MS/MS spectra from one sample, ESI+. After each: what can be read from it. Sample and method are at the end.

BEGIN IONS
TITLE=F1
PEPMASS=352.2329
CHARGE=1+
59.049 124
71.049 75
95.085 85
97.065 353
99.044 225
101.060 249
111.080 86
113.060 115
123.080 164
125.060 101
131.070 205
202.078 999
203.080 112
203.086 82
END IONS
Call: Ion C16H34NO7+, likely [M+NH4]+ of C16H30O7; structure open. Estimated probability 0.87. Observed at 216 s.
Peak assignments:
59.049: C3H7O+
71.049: C4H7O+
95.085: C7H11+
97.065: C6H9O+
99.044: C5H7O2+
101.060: C5H9O2+
111.080: C7H11O+
113.060: C6H9O2+
125.060: C7H9O2+
131.070: C6H11O3+

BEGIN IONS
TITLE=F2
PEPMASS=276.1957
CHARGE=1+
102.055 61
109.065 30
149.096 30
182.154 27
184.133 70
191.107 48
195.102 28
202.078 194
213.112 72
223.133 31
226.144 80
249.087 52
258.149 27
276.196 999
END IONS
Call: Ion formula probably C17H26NO2+. Another ion of the same compound would help confirm this. Observed at 217 s.

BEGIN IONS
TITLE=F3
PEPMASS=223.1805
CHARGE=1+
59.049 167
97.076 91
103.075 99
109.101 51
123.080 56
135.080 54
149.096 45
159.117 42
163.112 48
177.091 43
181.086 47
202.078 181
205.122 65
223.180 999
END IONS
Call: Ion C13H23N2O+, likely [M+H]+ of C13H22N2O; structure open. This scan alone may not settle the call. Estimated probability 0.76. Observed at 217 s.
Chance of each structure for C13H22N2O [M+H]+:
CNCCCNC(=O)C1C2C3CCC(C3)C12 14%
none of these 86%
Peak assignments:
59.049: C3H7O+
97.076: C5H9N2+
109.101: C8H13+
135.080: C9H11O+
149.096: C10H13O+
159.117: C12H15+
163.112: C11H15O+
223.180: precursor

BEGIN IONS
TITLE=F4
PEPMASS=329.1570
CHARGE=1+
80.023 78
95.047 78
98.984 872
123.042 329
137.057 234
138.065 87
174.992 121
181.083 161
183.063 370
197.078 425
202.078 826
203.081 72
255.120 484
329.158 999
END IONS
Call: Ion formula probably C14H26NaO7+. Estimated probability 0.65. Observed at 217 s.
Peak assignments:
95.047: C4H8NaO+
123.042: C5H8NaO2+
137.057: C6H10NaO2+
181.083: C8H14NaO3+
183.063: C7H12NaO4+
197.078: C8H14NaO4+
255.120: C11H20NaO5+
329.158: precursor

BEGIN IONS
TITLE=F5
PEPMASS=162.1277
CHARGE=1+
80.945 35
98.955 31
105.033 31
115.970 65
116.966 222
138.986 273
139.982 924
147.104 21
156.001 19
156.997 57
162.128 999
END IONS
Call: Reads as inorganic or metal-containing ion. Estimated probability 0.80. Observed at 218 s.

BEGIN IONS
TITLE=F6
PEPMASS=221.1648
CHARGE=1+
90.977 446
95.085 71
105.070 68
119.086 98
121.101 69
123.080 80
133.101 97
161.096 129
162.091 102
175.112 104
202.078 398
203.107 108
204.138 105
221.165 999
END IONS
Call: Ion formula probably C13H21N2O+. Another ion of the same compound would help confirm this. Observed at 218 s.

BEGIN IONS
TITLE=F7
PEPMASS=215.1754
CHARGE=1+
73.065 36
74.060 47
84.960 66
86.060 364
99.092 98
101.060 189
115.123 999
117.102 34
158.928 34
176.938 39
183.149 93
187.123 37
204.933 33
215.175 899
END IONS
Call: Ion C11H23N2O2+, likely [M+H]+ of C11H22N2O2; structure open. Estimated probability 0.88. Observed at 221 s.
Peak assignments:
74.060: C3H8NO+
86.060: C4H8NO+
99.092: C5H11N2+
101.060: C5H9O2+
115.123: C6H15N2+
183.149: C10H19N2O+
215.175: precursor

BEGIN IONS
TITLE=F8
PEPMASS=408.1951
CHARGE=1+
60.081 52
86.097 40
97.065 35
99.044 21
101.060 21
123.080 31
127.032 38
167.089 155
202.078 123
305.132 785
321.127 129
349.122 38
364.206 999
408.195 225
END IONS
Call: Ion formula probably C20H30N3O4S+. Estimated probability 0.85. Observed at 222 s.
Peak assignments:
60.081: C3H10N+
167.089: C10H15S+
305.132: C16H21N2O2S+
321.127: C16H21N2O3S+
364.206: C19H30N3O2S+
408.195: precursor

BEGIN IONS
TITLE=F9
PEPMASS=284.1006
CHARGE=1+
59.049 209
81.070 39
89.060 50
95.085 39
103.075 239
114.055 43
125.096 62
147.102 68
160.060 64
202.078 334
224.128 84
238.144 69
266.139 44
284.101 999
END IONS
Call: Ion formula C13H15N3NaO3+; adduct and structure open. Another ion of the same compound would help confirm this. Estimated probability 0.98. Observed at 223 s.
Peak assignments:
59.049: C3H7O+
81.070: C6H9+
95.085: C7H11+
103.075: C5H11O2+
114.055: C5H8NO2+
160.060: C7H9N2NaO+•
284.101: precursor

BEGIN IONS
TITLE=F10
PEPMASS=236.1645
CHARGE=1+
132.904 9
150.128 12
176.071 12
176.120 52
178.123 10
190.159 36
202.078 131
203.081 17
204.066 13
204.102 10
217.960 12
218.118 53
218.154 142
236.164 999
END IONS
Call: Ion C14H22NO2+, likely [M+H]+ of C14H21NO2; structure open. Estimated probability 0.83. Observed at 223 s.
Peak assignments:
150.128: C10H16N+
176.120: C12H16O+•
190.159: C13H20N+
218.154: C14H20NO+
236.164: precursor

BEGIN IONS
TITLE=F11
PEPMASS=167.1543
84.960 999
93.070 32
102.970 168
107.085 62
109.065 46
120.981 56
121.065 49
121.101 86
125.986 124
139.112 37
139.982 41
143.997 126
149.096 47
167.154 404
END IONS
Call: Ion formula probably C10H19N2+. Another ion of the same compound would help confirm this. Much of the strong signal is not assigned to this ion. Observed at 224 s.

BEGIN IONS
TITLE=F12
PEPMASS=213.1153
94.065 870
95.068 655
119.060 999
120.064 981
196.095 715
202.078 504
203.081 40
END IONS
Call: Fragments with one fitting formula: 119.060 C7H7N2+, 94.065 C6H8N+. Observed at 224 s.

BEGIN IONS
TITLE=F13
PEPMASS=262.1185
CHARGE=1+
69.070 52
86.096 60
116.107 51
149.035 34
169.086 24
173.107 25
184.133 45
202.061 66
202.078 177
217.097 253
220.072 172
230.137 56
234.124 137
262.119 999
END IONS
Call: [M+H]+ of C13H15N3O3, probably Imazapyr, CC(C)C1(C)NC(c2ncccc2C(=O)O)=NC1=O. Estimated probability 0.78. Observed at 226 s.
Chance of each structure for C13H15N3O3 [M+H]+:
Imazapyr, CC(C)C1(C)NC(c2ncccc2C(=O)O)=NC1=O 78%
none of these 22%
Peak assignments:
69.070: C5H9+
86.096: C5H12N+
149.035: C7H5N2O2+
169.086: C9H13O3+
173.107: C11H13N2+
202.061: C10H8N3O2+
217.097: C12H13N2O2+
220.072: C10H10N3O3+
234.124: C12H16N3O2+
262.119: precursor

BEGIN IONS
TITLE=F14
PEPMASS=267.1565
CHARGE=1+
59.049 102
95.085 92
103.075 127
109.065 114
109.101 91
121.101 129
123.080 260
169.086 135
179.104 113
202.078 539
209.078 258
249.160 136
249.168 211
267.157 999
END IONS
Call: Fragments with one fitting formula: 109.101 C8H13+, 103.075 C5H11O2+, 95.085 C7H11+, 59.049 C3H7O+. Observed at 227 s.

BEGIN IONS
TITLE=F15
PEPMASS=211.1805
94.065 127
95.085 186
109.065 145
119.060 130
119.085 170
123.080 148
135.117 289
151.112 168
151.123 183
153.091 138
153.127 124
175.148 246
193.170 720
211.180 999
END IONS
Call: Ion C12H23N2O+, likely [M+H]+ of C12H22N2O; structure open. Estimated probability 0.79. Observed at 229 s.
Peak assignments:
94.065: C6H8N+
95.085: C7H11+
109.065: C7H9O+
119.085: C9H11+
135.117: C10H15+
151.112: C10H15O+
151.123: C9H15N2+
153.127: C10H17O+
193.170: C12H21N2+
211.180: precursor

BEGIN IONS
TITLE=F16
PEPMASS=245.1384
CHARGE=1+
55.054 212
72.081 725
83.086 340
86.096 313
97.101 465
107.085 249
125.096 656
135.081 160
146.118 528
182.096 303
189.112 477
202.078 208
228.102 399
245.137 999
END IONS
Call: Losses from the precursor: C6H10O5 to 83.086. Fragments with one fitting formula: 107.085 C8H11+, 97.101 C7H13+, 86.096 C5H12N+, 83.086 C6H11+, 72.081 C4H10N+, 55.054 C4H7+. Often a marker: 86.096 (leucine or isoleucine immonium); isomers are possible. Observed at 230 s.

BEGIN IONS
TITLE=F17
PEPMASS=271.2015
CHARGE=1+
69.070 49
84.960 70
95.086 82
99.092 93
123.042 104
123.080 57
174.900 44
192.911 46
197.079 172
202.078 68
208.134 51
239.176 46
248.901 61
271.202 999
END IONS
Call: Ion C14H27N2O3+, likely [M+H]+ of C14H26N2O3; structure open. This scan alone may not settle the call. Estimated probability 0.79. Observed at 230 s.
Peak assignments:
69.070: C5H9+
95.086: C7H11+
99.092: C5H11N2+
208.134: C12H18NO2+
239.176: C13H23N2O2+
271.202: precursor

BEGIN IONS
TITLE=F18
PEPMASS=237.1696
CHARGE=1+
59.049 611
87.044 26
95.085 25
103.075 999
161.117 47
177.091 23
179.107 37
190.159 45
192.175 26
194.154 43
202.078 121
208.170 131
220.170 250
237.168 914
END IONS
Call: Ranked ion formulas (unconfirmed): C11H25O5+ (score 0.71, explains 58%). If right, neutral C11H24O5, [M+H]+. Assuming C11H25O5+: fragments: 161.117 C8H17O3+, 103.075 C5H11O2+, 59.049 C3H7O+. Observed at 231 s.

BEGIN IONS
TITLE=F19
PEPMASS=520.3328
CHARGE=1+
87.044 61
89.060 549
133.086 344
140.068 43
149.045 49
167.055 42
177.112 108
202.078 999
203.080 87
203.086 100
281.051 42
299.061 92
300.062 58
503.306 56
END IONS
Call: [M+NH4]+ of C22H46O12; best candidate, uncertain: undecaethylene glycol, OCCOCCOCCOCCOCCOCCOCCOCCOCCOCCOCCO. Estimated probability 0.52. Observed at 231 s.
Chance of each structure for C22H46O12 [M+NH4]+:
undecaethylene glycol, OCCOCCOCCOCCOCCOCCOCCOCCOCCOCCOCCO 52%
none of these 48%
Peak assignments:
87.044: C4H7O2+
89.060: C4H9O2+
133.086: C6H13O3+
149.045: C5H9O5+
167.055: C5H11O6+
177.112: C8H17O4+
203.086: C16H11+
503.306: C22H47O12+

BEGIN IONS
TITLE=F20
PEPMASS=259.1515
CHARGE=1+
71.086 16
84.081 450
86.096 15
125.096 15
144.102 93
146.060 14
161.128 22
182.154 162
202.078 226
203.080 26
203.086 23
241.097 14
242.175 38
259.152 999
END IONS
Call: Fragments with one fitting formula: 84.081 C5H10N+. Often a marker: 84.081 (lysine or pipecolate immonium); isomers are possible. Observed at 231 s.

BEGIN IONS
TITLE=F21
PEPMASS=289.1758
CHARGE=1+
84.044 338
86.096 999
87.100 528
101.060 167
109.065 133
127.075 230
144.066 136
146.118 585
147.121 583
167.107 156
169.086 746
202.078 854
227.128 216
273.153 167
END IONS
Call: Ion C13H25N2O5+, likely [M+H]+ of C13H24N2O5; structure open. This scan alone may not settle the call. Estimated probability 0.91. Observed at 231 s.
Chance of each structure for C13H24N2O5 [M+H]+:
COC(=O)C(N)CCC(=O)NC(CC(C)C)C(=O)OC (in silico) 12%
none of these 88%
Peak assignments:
84.044: C4H6NO+
86.096: C5H12N+
101.060: C5H9O2+
109.065: C7H9O+
127.075: C7H11O2+
144.066: C6H10NO3+
146.118: C7H16NO2+
167.107: C10H15O2+
169.086: C9H13O3+
227.128: C12H19O4+

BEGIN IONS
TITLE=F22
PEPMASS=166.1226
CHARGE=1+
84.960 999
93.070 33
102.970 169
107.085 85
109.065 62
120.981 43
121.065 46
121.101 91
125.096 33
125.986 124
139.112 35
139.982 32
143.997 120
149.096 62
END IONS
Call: Ion formula C10H16NO+; adduct and structure open. This scan alone may not settle the call. Much of the strong signal is not assigned to this ion. Observed at 232 s.

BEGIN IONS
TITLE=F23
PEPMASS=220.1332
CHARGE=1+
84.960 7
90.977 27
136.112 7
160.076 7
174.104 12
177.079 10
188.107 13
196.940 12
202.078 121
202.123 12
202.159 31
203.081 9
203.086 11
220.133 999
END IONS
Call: Ion formula C13H18NO2+; adduct and structure open. Another ion of the same compound would help confirm this. Observed at 233 s.

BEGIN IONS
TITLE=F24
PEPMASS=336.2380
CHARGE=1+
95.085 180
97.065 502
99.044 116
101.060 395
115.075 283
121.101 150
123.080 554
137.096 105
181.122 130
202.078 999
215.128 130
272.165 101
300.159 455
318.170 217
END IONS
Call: Ion formula probably C16H34NO6+. The call may need more than this one scan. Estimated probability 0.69. Observed at 234 s.
Peak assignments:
95.085: C7H11+
97.065: C6H9O+
99.044: C5H7O2+
101.060: C5H9O2+
115.075: C6H11O2+
181.122: C11H17O2+

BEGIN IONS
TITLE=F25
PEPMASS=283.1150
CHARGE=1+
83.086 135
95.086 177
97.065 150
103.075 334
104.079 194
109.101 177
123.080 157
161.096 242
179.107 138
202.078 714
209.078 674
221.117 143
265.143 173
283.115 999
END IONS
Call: Ion formula probably C12H20NaO6+. Estimated probability 0.65. Observed at 234 s.
Peak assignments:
83.086: C6H11+
95.086: C7H11+
97.065: C6H9O+
103.075: C5H11O2+
109.101: C8H13+
161.096: C11H13O+
179.107: C11H15O2+
209.078: C9H14NaO4+
283.115: precursor

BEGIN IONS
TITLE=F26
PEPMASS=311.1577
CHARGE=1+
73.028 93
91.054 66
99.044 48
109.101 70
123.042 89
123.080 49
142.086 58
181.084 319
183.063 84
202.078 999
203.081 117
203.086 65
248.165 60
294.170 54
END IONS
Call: Ion formula probably C13H24N2NaO5+. Another ion of the same compound would help confirm this. Much of the strong signal is not assigned to this ion. Observed at 235 s.

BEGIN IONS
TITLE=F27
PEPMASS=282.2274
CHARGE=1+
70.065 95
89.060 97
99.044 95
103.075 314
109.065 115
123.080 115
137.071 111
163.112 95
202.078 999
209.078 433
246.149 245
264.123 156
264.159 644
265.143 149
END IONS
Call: Fragments with one fitting formula: 137.071 C7H9N2O+, 70.065 C4H8N+. Observed at 236 s.

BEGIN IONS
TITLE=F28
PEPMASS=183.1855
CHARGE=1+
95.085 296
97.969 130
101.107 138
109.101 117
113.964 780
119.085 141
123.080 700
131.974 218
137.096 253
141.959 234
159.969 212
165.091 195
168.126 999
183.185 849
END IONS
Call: Ion formula probably C11H23N2+. Another ion of the same compound would help confirm this. Observed at 236 s.

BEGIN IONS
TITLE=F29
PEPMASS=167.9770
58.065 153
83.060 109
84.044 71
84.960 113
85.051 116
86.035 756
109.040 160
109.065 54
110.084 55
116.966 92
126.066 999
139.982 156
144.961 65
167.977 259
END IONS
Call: Losses from the precursor: CO to 139.982. Observed at 236 s.

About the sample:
Source given for the study: environmental samples
Extract: PPL solid-phase extraction
Material: algae extract
Method: laboratory 19
Study: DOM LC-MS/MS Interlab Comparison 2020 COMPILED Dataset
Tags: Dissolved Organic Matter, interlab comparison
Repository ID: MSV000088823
